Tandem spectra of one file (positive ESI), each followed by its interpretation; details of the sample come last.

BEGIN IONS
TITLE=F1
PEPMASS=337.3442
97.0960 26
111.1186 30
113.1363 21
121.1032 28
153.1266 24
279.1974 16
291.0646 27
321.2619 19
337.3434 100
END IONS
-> Tentative composition C23H45O+. Another ion of the same compound would help confirm this. Retention 524 s.

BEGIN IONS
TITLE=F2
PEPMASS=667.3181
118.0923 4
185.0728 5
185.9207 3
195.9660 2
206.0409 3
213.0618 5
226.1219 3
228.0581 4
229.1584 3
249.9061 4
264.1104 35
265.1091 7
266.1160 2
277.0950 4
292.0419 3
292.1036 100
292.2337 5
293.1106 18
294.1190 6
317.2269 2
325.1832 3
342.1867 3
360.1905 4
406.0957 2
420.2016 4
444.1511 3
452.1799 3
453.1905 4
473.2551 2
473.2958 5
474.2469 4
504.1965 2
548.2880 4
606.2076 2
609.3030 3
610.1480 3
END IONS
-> Formula candidates: C34H48N2NaO10+ (93% of fragment height). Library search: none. Retention 297 s.

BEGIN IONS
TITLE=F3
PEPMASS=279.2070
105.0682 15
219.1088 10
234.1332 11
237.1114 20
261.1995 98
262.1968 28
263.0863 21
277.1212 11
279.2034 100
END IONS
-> Formula candidates: C14H32O3P+ (36% of fragment height). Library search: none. Retention 285 s.

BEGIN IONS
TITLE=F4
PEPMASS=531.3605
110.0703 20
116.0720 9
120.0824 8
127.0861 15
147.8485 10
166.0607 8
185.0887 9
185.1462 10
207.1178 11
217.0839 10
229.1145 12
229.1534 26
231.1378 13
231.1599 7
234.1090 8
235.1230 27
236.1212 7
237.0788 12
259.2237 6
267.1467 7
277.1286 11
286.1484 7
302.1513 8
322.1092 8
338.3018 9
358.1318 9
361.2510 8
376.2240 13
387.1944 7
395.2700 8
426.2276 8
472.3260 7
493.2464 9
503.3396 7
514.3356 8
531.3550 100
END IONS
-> Mass differences fit NH3 to 514.3356. Fragments with one fitting formula: 116.0720 C5H10NO2+. No formula scored well. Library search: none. Retention 271 s.

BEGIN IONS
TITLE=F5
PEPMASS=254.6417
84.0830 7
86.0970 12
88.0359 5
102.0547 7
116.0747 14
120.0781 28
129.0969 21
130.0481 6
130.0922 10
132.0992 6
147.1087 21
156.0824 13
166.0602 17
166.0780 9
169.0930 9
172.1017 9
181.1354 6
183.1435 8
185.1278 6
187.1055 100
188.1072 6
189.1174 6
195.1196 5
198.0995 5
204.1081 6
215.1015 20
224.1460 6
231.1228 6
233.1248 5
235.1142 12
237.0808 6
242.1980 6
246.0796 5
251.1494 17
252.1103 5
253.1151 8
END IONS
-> No formula scored well. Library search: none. Retention 111 s.

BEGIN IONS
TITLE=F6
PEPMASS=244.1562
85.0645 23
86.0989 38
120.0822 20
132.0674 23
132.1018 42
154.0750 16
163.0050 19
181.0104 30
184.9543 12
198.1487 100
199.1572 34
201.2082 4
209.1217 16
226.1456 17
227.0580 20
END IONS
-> Tentative composition C12H22NO4+. Likely class: Carboxylic acids and derivatives. A better scan would help confirm this. Retention 270 s.
Peak assignments: 85.0645: C5H9O+ (C7H13NO3 lost) | 120.0822: C8H10N+ (C4H12O4 lost) | 132.1018: C6H14NO2+ (C6H8O2 lost) | 198.1487: C11H20NO2+ (CH2O2 lost) | 226.1456: C12H20NO3+ (H2O lost)

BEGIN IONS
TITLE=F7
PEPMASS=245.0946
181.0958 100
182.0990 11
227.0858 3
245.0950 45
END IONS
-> [M+H]+ of C10H16N2O3S; a weak lead is Cyclo(L-Pro-OMet), C[S+]([O-])CCC1NC(=O)C2CCCN2C1=O or something close to it. Likely class: Carboxylic acids and derivatives. Retention 47 s.
Peak assignments: 181.0958: C9H13N2O2+ (CH4OS lost) | 245.0950: C10H17N2O3S+ (precursor)
Chance of each structure for C10H16N2O3S [M+H]+: Cyclo(L-Pro-OMet), C[S+]([O-])CCC1NC(=O)C2CCCN2C1=O: 0.62 | not listed: 0.38

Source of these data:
Species: Staphylococcus epidermidis
Acquired on: maXis
Study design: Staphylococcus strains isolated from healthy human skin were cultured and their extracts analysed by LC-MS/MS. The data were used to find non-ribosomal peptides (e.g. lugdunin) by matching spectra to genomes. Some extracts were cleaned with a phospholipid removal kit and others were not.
Medium: Tryptic Soy Broth
Extract: methanol
Material: bacterial culture supernatant extract
Setting: healthy human skin isolate
Dataset: Staphylococcus healthy skin isolates
